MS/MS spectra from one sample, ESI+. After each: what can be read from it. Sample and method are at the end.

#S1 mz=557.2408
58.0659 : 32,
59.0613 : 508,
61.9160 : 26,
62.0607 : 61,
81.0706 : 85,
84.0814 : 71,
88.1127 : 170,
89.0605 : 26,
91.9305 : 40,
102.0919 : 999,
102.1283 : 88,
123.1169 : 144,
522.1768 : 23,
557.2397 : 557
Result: By mass alone: 102.1283 C6H16N+, 88.1127 C5H14N+, 84.0814 C5H10N+, 81.0706 C6H9+, 62.0607 C2H8NO+, 59.0613 C2H7N2+. No formula scored well. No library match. Retention 110 s.

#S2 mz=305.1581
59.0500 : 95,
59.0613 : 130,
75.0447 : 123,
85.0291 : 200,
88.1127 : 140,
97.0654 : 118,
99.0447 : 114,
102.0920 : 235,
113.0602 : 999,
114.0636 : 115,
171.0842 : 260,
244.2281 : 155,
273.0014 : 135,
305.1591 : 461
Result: Ion formula probably C12H26NaO7+. This ion alone may not settle the call. Retention 110 s.
Peak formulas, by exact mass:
- m/z 59.0500 C3H7O+
- m/z 75.0447 C3H7O2+
- m/z 85.0291 C4H5O2+
- m/z 97.0654 C6H9O+
- m/z 99.0447 C5H7O2+
- m/z 113.0602 C6H9O2+
- m/z 305.1591 precursor

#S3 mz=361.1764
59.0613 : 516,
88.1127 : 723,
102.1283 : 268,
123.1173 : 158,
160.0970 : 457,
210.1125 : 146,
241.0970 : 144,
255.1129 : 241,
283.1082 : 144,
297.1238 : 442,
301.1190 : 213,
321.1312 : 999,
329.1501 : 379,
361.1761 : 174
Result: Losses from the precursor: CH4O to 329.1501. By mass alone: 123.1173 C9H15+, 102.1283 C6H16N+, 88.1127 C5H14N+, 59.0613 C2H7N2+. No formula scored well. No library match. Retention 110 s.

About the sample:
Organism or sample type: Homo sapiens
Instrument: Q-Exactive
Preparation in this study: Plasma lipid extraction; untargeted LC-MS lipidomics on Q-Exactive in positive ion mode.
Material: plasma
Method: positive mode LC-MS, Q-Exactive
Clinical group: normal control
Data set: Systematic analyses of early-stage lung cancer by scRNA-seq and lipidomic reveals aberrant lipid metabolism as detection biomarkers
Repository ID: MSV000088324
